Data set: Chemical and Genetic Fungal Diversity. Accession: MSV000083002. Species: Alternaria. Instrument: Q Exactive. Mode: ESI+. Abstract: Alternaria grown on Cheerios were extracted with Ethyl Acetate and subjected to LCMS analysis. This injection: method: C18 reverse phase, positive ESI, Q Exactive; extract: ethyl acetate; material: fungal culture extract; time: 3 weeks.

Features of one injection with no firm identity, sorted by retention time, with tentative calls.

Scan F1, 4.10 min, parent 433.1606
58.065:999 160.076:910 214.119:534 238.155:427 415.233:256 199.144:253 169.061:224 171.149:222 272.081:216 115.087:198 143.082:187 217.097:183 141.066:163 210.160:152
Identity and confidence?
Best ion formula, uncertain: C21H25N2O8+. Another ion of the same compound would help confirm this. (p = 0.50).
Peaks:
  217.097 C12H13N2O2+
  199.144 C10H19N2O2+
  171.149 C9H19N2O+
  169.061 C7H9N2O3+
  160.076 C10H10NO+
  143.082 C6H11N2O2+
  141.066 C6H9N2O2+
  115.087 C5H11N2O+
  58.065 C3H8N+

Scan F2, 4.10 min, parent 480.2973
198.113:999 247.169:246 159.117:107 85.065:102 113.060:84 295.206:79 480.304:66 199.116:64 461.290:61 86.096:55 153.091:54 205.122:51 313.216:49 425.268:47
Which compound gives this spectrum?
Best ion formula, uncertain: C26H42NO7+. This scan alone may not settle the call. (p = 0.70).
Peaks:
  313.216 C21H29O2+
  247.169 C16H23O2+
  205.122 C13H17O2+
  198.113 C10H16NO3+
  159.117 C12H15+
  153.091 C9H13O2+
  113.060 C6H9O2+
  86.096 C5H12N+
  85.065 C5H9O+

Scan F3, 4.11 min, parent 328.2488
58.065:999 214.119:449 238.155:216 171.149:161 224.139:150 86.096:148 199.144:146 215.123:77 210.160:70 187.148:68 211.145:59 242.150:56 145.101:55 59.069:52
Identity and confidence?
Composition C18H34NO4+; not identified further. This scan alone may not settle the call. (p = 0.94).
Peaks:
  145.101 C11H13+

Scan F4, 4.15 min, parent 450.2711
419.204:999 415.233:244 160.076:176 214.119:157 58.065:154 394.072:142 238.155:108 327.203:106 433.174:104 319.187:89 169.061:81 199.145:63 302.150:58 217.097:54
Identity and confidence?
Best ion formula, uncertain: C22H36N5O5+. Much of the strong signal is not assigned to this ion.

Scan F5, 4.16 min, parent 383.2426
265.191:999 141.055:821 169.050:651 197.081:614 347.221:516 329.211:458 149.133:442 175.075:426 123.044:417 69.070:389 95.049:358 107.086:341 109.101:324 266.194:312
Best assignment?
C21H35O6+; most likely C21H34O6 as [M+H]+. No structure assigned. (p = 0.95).
Peaks:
  347.221 C21H31O4+ loss of 2 H2O
  329.211 C21H29O3+ loss of 3 H2O
  197.081 C10H13O4+
  175.075 C11H11O2+
  169.050 C8H9O4+
  149.133 C11H17+
  141.055 C7H9O3+
  123.044 C7H7O2+
  109.101 C8H13+
  107.086 C8H11+
  95.049 C6H7O+
  69.070 C5H9+

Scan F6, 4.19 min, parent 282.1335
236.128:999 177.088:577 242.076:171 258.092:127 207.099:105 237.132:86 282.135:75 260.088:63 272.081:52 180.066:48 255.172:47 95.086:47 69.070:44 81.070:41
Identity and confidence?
C14H20NO5+; most likely C14H19NO5 as [M+H]+. No structure assigned. (p = 0.79).
Peaks:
  282.135 C14H20NO5+ (precursor)
  236.128 C13H18NO3+ loss of CH2O2
  180.066 C9H10NO3+
  95.086 C7H11+
  81.070 C6H9+
  69.070 C5H9+

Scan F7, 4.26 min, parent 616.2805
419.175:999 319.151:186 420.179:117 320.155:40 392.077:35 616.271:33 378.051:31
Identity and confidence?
Ranked ion formulas (unconfirmed): C29H48NO9P2+, score 0.18. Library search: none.

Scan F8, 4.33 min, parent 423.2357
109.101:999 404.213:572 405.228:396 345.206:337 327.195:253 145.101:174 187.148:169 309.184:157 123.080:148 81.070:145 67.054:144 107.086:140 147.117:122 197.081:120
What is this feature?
C21H36NaO7+; most likely C21H36O7 as [M+Na]+. No structure assigned. This scan alone may not settle the call. (p = 0.87).
Peaks:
  345.206 C21H29O4+ loss of H7NaO3
  327.195 C21H27O3+ loss of H9NaO4
  197.081 C10H13O4+
  187.148 C14H19+
  147.117 C11H15+
  145.101 C11H13+
  123.080 C8H11O+
  109.101 C8H13+
  107.086 C8H11+
  81.070 C6H9+
  67.054 C5H7+

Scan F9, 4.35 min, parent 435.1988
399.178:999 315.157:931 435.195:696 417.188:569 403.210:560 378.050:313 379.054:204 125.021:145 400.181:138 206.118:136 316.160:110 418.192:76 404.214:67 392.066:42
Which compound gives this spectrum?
Losses from the precursor: H2O to 417.188, 2 H2O to 399.178. No formula scored well. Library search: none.

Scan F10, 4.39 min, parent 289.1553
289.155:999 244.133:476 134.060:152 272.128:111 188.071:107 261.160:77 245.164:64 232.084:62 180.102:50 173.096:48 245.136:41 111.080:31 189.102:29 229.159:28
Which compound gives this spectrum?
C16H21N2O3+; most likely C16H20N2O3 as [M+H]+. No structure assigned. (p = 0.85).
Peaks:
  289.155 C16H21N2O3+ (precursor)
  272.128 C16H18NO3+ loss of NH3
  261.160 C15H21N2O2+ loss of CO
  245.164 C15H21N2O+ loss of CO2
  244.133 C15H18NO2+ loss of CH3NO
  232.084 C12H12N2O3+•
  189.102 C11H13N2O+
  188.071 C11H10NO2+
  180.102 C10H14NO2+
  173.096 C12H13O+
  134.060 C8H8NO+
  111.080 C7H11O+

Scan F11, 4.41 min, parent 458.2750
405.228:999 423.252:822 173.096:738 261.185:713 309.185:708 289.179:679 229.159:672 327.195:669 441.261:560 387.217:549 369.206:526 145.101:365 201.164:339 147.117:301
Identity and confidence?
C23H40NO8+; most likely C23H36O8 as [M+NH4]+. No structure assigned. (p = 0.77).
Peaks:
  405.228 C23H33O6+ loss of 2 H2O + NH3
  387.217 C23H31O5+ loss of H9NO3
  369.206 C23H29O4+ loss of H11NO4
  327.195 C21H27O3+
  309.185 C21H25O2+
  261.185 C17H25O2+
  229.159 C16H21O+
  201.164 C15H21+
  173.096 C12H13O+
  147.117 C11H15+
  145.101 C11H13+

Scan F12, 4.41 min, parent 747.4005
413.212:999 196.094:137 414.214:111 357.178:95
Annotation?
Ranked ion formulas (unconfirmed): C46H55N2O7+, score 0.17. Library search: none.

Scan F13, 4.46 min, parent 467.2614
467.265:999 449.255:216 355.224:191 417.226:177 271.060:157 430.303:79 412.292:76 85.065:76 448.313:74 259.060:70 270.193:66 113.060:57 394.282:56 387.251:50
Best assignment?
Low-mass fragments fit 113.060 C6H9O2+, 85.065 C5H9O+. No formula scored well. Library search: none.

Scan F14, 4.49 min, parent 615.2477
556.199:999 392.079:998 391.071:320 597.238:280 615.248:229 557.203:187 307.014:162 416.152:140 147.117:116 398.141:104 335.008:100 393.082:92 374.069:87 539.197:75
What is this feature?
Losses from the precursor: H2O to 597.238. Low-mass fragments fit 147.117 C11H15+. No formula scored well. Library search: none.

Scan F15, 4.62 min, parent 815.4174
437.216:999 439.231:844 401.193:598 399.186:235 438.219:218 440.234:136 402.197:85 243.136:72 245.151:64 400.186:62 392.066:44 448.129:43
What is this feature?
Best ion formula, uncertain: C42H64NaO14+. This scan alone may not settle the call. (p = 0.78).
Peaks:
  439.231 C21H36NaO8+
  437.216 C21H34NaO8+
  401.193 C21H30NaO6+
  399.186 C16H31O11+
  245.151 C14H22NaO2+
  243.136 C14H20NaO2+

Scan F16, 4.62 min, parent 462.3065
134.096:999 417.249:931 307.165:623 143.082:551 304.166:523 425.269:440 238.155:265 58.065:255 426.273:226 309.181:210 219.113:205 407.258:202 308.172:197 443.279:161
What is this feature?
Losses from the precursor: C2H7N to 417.249. Low-mass fragments fit 143.082 C6H11N2O2+, 134.096 C9H12N+, 58.065 C3H8N+. No formula scored well. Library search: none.

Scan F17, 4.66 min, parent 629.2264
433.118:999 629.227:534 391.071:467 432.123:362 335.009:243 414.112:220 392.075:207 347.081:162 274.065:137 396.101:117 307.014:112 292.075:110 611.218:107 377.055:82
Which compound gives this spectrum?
Ranked ion formulas (unconfirmed): C38H33N2O7+, score 0.09. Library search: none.

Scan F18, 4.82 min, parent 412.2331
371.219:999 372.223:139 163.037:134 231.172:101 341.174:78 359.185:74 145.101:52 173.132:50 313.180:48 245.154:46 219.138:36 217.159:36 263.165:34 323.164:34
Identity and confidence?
C21H34NO7+; most likely C21H30O7 as [M+NH4]+. No structure assigned. Much of the strong signal is not assigned to this ion.

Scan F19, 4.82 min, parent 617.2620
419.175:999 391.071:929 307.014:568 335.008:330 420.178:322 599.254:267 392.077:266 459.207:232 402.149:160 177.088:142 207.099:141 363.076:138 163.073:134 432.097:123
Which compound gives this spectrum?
Ranked ion formulas (unconfirmed): C36H38N2NaO6+, score 0.24. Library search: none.

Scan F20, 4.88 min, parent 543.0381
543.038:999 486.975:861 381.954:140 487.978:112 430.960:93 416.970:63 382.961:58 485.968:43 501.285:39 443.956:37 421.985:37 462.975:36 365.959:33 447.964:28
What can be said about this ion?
Likely inorganic or metal-containing ion. (p = 0.80)

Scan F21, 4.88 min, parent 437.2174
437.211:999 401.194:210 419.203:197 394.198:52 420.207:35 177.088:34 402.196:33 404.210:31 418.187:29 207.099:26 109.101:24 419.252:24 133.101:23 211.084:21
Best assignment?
Low-mass fragments fit 133.101 C10H13+, 109.101 C8H13+. No formula scored well. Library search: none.

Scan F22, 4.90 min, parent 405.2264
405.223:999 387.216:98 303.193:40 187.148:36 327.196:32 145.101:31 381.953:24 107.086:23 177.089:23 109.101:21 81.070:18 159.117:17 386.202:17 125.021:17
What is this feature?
Losses from the precursor: H2O to 387.216. Low-mass fragments fit 159.117 C12H15+, 145.101 C11H13+, 109.101 C8H13+, 107.086 C8H11+, 81.070 C6H9+. No formula scored well. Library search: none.

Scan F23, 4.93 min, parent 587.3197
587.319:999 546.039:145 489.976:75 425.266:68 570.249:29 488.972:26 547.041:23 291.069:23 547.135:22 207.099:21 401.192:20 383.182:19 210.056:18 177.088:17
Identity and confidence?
Best ion formula, uncertain: C31H48NaO9+.

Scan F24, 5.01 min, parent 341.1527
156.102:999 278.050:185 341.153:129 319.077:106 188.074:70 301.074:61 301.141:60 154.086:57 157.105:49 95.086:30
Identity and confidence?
Best ion formula, uncertain: C16H25N2O4S+. (p = 0.51).
Peaks:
  341.153 C16H25N2O4S+ (precursor)
  188.074 C8H14NO2S+
  156.102 C8H14NO2+
  154.086 C8H12NO2+

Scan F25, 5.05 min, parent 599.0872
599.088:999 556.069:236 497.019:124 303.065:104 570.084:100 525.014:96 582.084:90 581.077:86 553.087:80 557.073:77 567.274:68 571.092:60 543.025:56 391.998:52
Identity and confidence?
Losses from the precursor: H2O to 581.077, CO to 571.092, C4H8 to 543.025. Ranked ion formulas (unconfirmed): C23H20N4NaO14+, score 0.25. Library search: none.

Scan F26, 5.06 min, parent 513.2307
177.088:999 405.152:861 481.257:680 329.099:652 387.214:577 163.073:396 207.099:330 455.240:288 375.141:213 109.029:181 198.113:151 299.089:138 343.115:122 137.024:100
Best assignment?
Low-mass fragments fit 109.029 C6H5O2+. No formula scored well. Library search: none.

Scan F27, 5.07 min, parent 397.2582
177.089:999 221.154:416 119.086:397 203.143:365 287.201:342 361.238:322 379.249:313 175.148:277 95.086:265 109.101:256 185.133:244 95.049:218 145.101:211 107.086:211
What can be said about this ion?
Composition C22H37O6+; not identified further. (p = 0.95).
Peaks:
  361.238 C22H33O4+ loss of 2 H2O
  287.201 C19H27O2+
  221.154 C14H21O2+
  203.143 C14H19O+
  185.133 C14H17+
  175.148 C13H19+
  145.101 C11H13+
  119.086 C9H11+
  109.101 C8H13+
  107.086 C8H11+
  95.086 C7H11+
  95.049 C6H7O+

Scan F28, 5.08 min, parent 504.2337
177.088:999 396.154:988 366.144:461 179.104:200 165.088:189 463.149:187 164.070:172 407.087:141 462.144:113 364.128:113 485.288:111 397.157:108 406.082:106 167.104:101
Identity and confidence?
No formula scored well. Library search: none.

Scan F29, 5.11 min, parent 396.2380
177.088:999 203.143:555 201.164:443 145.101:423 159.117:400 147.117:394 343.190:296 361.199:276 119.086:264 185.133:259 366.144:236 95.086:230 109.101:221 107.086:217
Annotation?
C21H34NO6+; most likely C21H30O6 as [M+NH4]+. No structure assigned. (p = 0.95).
Peaks:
  343.190 C21H27O4+ loss of 2 H2O + NH3
  203.143 C14H19O+
  201.164 C15H21+
  185.133 C14H17+
  159.117 C12H15+
  147.117 C11H15+
  145.101 C11H13+
  119.086 C9H11+
  109.101 C8H13+
  107.086 C8H11+
  95.086 C7H11+
